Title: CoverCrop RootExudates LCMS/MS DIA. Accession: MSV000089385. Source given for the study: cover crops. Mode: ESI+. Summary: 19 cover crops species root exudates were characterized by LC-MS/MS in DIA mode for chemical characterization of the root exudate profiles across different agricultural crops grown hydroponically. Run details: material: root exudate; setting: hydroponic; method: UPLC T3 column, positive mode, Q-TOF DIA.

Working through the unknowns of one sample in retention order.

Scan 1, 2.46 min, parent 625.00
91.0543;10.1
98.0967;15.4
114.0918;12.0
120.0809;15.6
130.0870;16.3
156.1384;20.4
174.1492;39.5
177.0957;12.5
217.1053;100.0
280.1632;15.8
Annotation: Likely inorganic or metal-containing ion. A better scan would help confirm this.

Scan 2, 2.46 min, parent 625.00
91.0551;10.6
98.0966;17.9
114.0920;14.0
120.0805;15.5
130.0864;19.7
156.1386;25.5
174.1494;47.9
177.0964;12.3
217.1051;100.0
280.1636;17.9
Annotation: Likely inorganic or metal-containing ion. A better scan would help confirm this.

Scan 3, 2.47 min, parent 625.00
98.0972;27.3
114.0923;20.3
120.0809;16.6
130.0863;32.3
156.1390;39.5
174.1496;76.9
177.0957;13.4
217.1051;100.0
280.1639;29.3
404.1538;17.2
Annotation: Likely inorganic or metal-containing ion. A better scan would help confirm this.

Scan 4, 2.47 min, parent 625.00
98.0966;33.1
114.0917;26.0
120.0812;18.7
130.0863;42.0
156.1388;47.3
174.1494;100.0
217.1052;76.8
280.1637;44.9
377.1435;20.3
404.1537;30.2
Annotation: Likely inorganic or metal-containing ion. A better scan would help confirm this.

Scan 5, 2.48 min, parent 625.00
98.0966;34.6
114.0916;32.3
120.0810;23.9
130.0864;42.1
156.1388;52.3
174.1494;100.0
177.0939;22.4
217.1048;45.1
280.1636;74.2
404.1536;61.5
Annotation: Likely inorganic or metal-containing ion. A better scan would help confirm this.

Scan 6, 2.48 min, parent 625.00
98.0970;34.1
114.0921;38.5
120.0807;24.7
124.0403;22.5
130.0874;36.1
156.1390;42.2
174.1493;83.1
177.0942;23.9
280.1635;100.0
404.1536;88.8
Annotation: Likely inorganic or metal-containing ion. A better scan would help confirm this.

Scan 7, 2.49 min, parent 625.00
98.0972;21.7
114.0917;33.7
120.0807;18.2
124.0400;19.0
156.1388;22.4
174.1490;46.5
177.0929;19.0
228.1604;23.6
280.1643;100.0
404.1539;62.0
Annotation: Likely inorganic or metal-containing ion. A better scan would help confirm this.

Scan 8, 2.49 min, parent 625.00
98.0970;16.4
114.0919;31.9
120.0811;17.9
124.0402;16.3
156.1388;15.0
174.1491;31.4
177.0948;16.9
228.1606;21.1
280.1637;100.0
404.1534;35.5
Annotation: Likely inorganic or metal-containing ion. A better scan would help confirm this.

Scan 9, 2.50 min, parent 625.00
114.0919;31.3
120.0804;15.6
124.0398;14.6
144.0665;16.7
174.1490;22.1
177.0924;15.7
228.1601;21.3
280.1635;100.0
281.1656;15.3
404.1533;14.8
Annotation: Likely inorganic or metal-containing ion. A better scan would help confirm this.

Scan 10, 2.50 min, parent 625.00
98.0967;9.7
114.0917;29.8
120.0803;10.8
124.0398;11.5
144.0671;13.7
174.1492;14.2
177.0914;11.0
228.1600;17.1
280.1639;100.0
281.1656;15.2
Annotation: Likely inorganic or metal-containing ion. A better scan would help confirm this.

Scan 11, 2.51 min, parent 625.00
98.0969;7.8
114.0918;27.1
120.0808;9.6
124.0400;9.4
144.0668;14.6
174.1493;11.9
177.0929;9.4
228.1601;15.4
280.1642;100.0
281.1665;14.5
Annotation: Likely inorganic or metal-containing ion. A better scan would help confirm this.

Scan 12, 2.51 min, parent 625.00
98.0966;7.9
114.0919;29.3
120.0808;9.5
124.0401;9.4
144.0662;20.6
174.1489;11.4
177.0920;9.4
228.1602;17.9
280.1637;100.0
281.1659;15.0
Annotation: Likely inorganic or metal-containing ion. A better scan would help confirm this.

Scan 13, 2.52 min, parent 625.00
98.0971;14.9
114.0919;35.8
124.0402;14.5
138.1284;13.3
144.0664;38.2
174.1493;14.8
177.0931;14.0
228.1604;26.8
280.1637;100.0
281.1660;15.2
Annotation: Likely inorganic or metal-containing ion. A better scan would help confirm this.

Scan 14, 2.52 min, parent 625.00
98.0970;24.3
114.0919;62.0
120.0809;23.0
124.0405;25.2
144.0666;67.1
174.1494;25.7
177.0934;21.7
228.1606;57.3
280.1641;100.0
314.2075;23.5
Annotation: Likely inorganic or metal-containing ion. A better scan would help confirm this.

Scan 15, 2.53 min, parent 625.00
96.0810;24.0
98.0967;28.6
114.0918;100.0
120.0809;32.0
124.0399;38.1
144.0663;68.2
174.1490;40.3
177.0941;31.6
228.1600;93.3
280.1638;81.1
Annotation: Likely inorganic or metal-containing ion. A better scan would help confirm this.

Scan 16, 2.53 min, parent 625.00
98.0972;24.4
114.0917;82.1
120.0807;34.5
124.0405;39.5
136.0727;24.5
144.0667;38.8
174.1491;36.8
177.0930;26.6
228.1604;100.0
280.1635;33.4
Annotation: Likely inorganic or metal-containing ion. A better scan would help confirm this.

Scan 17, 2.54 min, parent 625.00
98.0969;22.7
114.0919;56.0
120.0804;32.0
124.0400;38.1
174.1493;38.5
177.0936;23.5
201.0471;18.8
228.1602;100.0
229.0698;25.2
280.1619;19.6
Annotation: Likely inorganic or metal-containing ion. A better scan would help confirm this.

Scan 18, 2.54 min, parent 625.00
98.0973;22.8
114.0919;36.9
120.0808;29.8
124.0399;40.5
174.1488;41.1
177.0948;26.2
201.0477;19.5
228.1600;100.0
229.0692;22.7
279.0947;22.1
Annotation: Likely inorganic or metal-containing ion. A better scan would help confirm this.

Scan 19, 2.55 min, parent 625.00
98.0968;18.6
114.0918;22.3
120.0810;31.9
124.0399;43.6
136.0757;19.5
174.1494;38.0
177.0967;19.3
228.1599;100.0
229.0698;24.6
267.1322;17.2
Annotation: Likely inorganic or metal-containing ion. A better scan would help confirm this.

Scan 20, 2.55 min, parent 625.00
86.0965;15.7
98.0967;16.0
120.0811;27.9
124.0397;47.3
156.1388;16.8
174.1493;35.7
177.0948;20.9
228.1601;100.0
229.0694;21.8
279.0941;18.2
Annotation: Likely inorganic or metal-containing ion. A better scan would help confirm this.

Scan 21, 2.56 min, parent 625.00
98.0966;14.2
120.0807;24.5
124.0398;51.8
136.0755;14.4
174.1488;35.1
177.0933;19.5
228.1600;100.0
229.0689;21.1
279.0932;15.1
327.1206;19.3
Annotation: Likely inorganic or metal-containing ion. A better scan would help confirm this.

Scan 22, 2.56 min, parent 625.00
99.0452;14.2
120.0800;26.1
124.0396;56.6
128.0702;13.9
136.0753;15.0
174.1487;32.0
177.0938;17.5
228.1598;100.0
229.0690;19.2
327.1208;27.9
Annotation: Likely inorganic or metal-containing ion. A better scan would help confirm this.

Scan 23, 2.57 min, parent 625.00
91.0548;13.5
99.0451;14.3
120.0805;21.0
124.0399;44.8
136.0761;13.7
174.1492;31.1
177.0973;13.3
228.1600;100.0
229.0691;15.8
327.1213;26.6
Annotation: Likely inorganic or metal-containing ion. A better scan would help confirm this.

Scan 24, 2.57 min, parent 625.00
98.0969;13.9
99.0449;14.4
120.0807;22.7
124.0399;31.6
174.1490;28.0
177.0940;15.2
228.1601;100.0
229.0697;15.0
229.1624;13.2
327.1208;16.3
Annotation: Likely inorganic or metal-containing ion. A better scan would help confirm this.

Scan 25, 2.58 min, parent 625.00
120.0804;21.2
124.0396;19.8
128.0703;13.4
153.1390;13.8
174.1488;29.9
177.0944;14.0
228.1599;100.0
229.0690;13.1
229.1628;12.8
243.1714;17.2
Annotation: Likely inorganic or metal-containing ion. A better scan would help confirm this.

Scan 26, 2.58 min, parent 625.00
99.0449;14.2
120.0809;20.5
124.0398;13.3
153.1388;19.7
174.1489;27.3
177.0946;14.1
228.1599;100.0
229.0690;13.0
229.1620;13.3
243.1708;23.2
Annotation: Likely inorganic or metal-containing ion. A better scan would help confirm this.

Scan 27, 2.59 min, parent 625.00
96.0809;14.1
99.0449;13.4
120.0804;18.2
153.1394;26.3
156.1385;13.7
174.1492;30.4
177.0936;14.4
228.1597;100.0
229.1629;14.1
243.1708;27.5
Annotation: Likely inorganic or metal-containing ion. A better scan would help confirm this.

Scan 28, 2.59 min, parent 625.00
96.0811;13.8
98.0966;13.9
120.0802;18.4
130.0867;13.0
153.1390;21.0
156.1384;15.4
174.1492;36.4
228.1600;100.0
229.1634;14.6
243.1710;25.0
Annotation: Likely inorganic or metal-containing ion. A better scan would help confirm this.

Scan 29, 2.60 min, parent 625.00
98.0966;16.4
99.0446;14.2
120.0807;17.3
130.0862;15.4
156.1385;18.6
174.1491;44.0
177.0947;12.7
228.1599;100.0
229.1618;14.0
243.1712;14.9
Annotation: Likely inorganic or metal-containing ion. A better scan would help confirm this.

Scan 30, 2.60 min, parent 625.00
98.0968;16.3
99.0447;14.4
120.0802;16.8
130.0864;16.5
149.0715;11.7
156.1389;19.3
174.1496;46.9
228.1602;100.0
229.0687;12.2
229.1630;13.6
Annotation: Likely inorganic or metal-containing ion. A better scan would help confirm this.
